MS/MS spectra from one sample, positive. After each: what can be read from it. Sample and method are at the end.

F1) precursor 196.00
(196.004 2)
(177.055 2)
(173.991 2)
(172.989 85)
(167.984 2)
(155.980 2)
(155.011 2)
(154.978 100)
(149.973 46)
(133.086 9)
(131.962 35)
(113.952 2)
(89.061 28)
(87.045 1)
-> Likely inorganic or metal-containing ion. Confidence 0.80. Elutes at 10.4 min.

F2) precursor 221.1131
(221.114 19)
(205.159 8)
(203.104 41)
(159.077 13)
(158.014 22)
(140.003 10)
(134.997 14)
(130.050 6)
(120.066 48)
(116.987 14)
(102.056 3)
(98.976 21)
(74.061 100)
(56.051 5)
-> By mass alone: 159.077 C6H11N2O3+, 130.050 C5H8NO3+, 120.066 C4H10NO3+, 74.061 C3H8NO+. No confident formula. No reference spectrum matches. Elutes at 10.4 min.

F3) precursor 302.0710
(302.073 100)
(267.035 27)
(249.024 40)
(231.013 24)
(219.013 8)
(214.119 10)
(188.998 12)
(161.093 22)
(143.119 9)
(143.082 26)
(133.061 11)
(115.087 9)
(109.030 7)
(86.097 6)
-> By mass alone: 109.030 C6H5O2+, 86.097 C5H12N+. No confident formula. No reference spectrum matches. Elutes at 10.5 min.

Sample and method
Species: Avena barbata
Mass spectrometer: Q Exactive
Preparation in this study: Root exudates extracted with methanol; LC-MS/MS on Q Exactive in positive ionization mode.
Material: root exudate
Setting: hydroponic culture
Method: positive mode, MS/MS, Q Exactive
Extract: methanol
Time: 6 weeks
Project: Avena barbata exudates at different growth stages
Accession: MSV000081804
